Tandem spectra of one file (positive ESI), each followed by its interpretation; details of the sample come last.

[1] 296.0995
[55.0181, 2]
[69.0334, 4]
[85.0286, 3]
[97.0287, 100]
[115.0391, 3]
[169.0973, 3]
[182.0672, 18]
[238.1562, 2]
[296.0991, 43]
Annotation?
Low-mass fragments fit 97.0287 C5H5O2+. No formula scored well. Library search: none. RT 2.5 min.

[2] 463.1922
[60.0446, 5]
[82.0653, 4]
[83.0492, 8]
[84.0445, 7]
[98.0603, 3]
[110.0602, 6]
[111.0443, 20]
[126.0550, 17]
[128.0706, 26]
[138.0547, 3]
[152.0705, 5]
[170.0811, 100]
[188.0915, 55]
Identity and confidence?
Ion formula probably C19H31N2O11+. Estimated probability 0.89. RT 2.6 min.
Assigned peaks: 60.0446 C2H6NO+ | 83.0492 C5H7O+ | 84.0445 C4H6NO+ | 110.0602 C6H8NO+ | 111.0443 C6H7O2+ | 126.0550 C6H8NO2+ | 128.0706 C6H10NO2+ | 152.0705 C8H10NO2+ | 170.0811 C8H12NO3+ | 188.0915 C8H14NO4+

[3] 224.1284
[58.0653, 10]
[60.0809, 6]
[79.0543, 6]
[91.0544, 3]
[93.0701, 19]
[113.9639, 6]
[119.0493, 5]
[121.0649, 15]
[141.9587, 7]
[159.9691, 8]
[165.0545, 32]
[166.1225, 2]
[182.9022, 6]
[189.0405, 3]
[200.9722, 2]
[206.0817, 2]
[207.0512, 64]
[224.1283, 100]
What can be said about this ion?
Ion formula probably C12H18NO3+. RT 2.6 min.

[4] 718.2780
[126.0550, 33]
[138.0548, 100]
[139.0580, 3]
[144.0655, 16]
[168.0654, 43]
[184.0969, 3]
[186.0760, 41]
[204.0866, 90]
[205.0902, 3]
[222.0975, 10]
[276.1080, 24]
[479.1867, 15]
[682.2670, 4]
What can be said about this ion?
Ion C28H48NO20+, likely [M+H]+ of C28H47NO20; structure open. Estimated probability 0.89. RT 2.6 min.
Assigned peaks: 126.0550 C6H8NO2+ | 138.0548 C7H8NO2+ | 144.0655 C6H10NO3+ | 168.0654 C8H10NO3+ | 186.0760 C8H12NO4+ | 204.0866 C8H14NO5+ | 222.0975 C8H16NO6+ | 276.1080 C11H18NO7+

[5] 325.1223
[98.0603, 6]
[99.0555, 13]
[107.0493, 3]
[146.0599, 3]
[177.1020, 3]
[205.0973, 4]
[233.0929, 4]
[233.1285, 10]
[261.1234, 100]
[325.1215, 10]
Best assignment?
Ion C15H21N2O4S+, likely [M+H]+ of C15H20N2O4S; structure open. Likely class: Carboxylic acids and derivatives. Estimated probability 0.78. RT 2.6 min.
Assigned peaks: 98.0603 C5H8NO+ | 99.0555 C4H7N2O+ | 233.1285 C13H17N2O2+ | 261.1234 C14H17N2O3+ | 325.1215 C15H21N2O4S+ (precursor)

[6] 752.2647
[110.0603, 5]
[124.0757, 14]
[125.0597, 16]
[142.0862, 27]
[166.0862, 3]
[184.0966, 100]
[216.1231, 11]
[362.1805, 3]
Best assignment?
Low-mass fragments fit 142.0862 C7H12NO2+, 125.0597 C7H9O2+, 124.0757 C7H10NO+, 110.0603 C6H8NO+. Candidate ion formulas, none certain: C31H46NO20+ (100% of fragment height). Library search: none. RT 2.6 min.

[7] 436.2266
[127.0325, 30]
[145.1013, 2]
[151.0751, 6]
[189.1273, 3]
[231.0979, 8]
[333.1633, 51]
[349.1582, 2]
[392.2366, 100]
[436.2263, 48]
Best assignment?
Losses from the precursor: CO2 to 392.2366. Candidate ion formulas, none certain: C22H34N3O4S+ (94% of fragment height). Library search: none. RT 2.6 min.

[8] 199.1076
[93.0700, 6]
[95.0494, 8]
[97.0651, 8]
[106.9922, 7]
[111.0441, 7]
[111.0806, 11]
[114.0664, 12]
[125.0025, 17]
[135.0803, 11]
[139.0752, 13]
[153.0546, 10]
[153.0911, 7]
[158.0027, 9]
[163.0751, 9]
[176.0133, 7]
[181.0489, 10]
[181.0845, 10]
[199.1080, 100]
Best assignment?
Ion formula probably C9H15N2O3+. A better scan would help confirm this. Estimated probability 0.84. RT 2.6 min.
Assigned peaks: 93.0700 C7H9+ | 95.0494 C6H7O+ | 97.0651 C6H9O+ | 111.0441 C6H7O2+ | 111.0806 C7H11O+ | 139.0752 C8H11O2+ | 153.0546 C8H9O3+ | 199.1080 C9H15N2O3+ (precursor)
Candidates for C9H14N2O3 [M+H]+, with the chance of each: Metharbital, CCC1(CC)C(=O)NC(=O)N(C)C1=O, p=17% | something else, p=83%

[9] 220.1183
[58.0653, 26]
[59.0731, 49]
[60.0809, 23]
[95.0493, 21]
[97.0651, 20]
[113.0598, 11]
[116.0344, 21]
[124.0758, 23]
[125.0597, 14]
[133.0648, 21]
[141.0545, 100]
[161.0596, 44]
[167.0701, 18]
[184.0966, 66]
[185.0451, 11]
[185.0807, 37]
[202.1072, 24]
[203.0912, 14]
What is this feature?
Ion C9H18NO5+, likely [M+H]+ of C9H17NO5; structure open. Estimated probability 0.74. RT 2.6 min.
Assigned peaks: 58.0653 C3H8N+ | 60.0809 C3H10N+ | 95.0493 C6H7O+ | 97.0651 C6H9O+ | 113.0598 C6H9O2+ | 116.0344 C4H6NO3+ | 124.0758 C7H10NO+ | 125.0597 C7H9O2+ | 141.0545 C7H9O3+ | 167.0701 C9H11O3+ | 184.0966 C9H14NO3+ | 185.0807 C9H13O4+ | 202.1072 C9H16NO4+ | 203.0912 C9H15O5+
Candidates for C9H17NO5 [M+H]+, with the chance of each: pantothenic acid, CC(C)(CO)C(O)C(=O)NCCC(=O)O, p=25% | something else, p=75%

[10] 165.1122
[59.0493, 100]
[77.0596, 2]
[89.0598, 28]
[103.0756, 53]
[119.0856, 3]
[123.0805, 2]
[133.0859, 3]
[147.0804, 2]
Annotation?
[M+H]+ of C7H16O4, probably Triethylene glycol monomethyl ether, COCCOCCOCCO. Likely class: Organooxygen compounds. Estimated probability 0.75. RT 2.6 min.
Assigned peaks: 59.0493 C3H7O+ | 89.0598 C4H9O2+ | 103.0756 C5H11O2+ (piece *CCOCCOC)
Candidates for C7H16O4 [M+H]+, with the chance of each: Triethylene glycol monomethyl ether, COCCOCCOCCO, p=75% | something else, p=25%

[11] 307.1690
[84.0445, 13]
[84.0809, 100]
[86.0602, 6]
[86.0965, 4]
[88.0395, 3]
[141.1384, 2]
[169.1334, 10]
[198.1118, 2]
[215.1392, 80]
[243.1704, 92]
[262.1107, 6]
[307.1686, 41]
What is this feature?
Candidate ion formulas, none certain: C13H27N2O4S+ (100% of fragment height). The first would be C13H26N2O4S as [M+H]+. If C13H27N2O4S+: fragment formulas: 262.1107 C11H20NO4S+, 243.1704 C12H23N2O3+, 215.1392 C10H19N2O3+, 169.1334 C9H17N2O+, 86.0602 C4H8NO+, 84.0809 C5H10N+, 84.0445 C4H6NO+. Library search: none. RT 2.7 min.

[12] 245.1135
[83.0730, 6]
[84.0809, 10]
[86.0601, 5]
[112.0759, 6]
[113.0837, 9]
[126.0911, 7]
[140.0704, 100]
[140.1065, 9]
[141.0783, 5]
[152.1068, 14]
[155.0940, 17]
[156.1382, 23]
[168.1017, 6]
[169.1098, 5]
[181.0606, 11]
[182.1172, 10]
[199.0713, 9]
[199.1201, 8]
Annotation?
Ion formula probably C10H17N2O5+. Estimated probability 0.59. RT 2.7 min.
Assigned peaks: 84.0809 C5H10N+ | 86.0601 C4H8NO+ | 112.0759 C6H10NO+ | 126.0911 C7H12NO+ | 140.0704 C7H10NO2+ | 140.1065 C8H14NO+ | 152.1068 C9H14NO+ | 168.1017 C9H14NO2+ | 181.0606 C8H9N2O3+ | 199.0713 C8H11N2O4+

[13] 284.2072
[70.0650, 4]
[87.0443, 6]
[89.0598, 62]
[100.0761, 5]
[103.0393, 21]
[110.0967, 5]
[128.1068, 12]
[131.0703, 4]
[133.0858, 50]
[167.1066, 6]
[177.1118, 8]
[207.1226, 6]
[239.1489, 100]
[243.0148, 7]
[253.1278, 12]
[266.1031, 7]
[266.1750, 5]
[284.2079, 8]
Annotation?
[M+NH4]+ of C12H26O6; best candidate, uncertain: 3,6,9,12,15-Pentaoxaheptadecan-1-ol, CCOCCOCCOCCOCCOCCO. Likely class: Organooxygen compounds. Estimated probability 0.51. RT 2.7 min.
Assigned peaks: 87.0443 C4H7O2+ | 89.0598 C4H9O2+ | 103.0393 C4H7O3+ | 131.0703 C6H11O3+ | 133.0858 C6H13O3+ | 167.1066 C10H15O2+ | 207.1226 C9H19O5+ | 239.1489 C10H23O6+ | 284.2079 C12H30NO6+ (precursor)
Candidates for C12H26O6 [M+NH4]+, with the chance of each: 3,6,9,12,15-Pentaoxaheptadecan-1-ol, CCOCCOCCOCCOCCOCCO, p=51% | something else, p=49%

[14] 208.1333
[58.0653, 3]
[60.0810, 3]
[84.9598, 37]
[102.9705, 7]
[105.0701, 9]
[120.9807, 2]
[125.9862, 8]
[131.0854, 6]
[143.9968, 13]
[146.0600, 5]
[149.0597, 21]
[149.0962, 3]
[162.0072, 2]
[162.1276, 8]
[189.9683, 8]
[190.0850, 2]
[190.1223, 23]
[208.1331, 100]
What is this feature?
Ion formula C12H18NO2+; adduct and structure open. A better scan would help confirm this. RT 2.7 min.

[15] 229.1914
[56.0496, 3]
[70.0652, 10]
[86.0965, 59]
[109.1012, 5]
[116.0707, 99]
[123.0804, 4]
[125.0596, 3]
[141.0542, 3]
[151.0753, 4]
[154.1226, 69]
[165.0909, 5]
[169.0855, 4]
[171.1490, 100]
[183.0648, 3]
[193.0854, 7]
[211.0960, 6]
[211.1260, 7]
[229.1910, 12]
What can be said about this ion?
[M+H]+ of C12H24N2O2; a weak lead is CC(=O)CC(C)NCCCCCNC(C)=O or something close to it. Estimated probability 0.50. RT 2.7 min.
Assigned peaks: 70.0652 C4H8N+ | 86.0965 C5H12N+ | 109.1012 C8H13+ | 116.0707 C5H10NO2+ | 123.0804 C8H11O+ | 154.1226 C9H16NO+ | 171.1490 C9H19N2O+ | 229.1910 C12H25N2O2+ (precursor)
Candidates for C12H24N2O2 [M+H]+, with the chance of each: CC(=O)CC(C)NCCCCCNC(C)=O, p=27% | something else, p=73%

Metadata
Source given for the study: Cyanobacteria
Mass spectrometer: Q Exactive
Study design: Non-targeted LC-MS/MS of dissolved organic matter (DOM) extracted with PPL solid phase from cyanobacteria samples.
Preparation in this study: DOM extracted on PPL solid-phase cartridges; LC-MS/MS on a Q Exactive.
Extract: PPL solid phase extraction
Material: dissolved organic matter PPL extract
Study: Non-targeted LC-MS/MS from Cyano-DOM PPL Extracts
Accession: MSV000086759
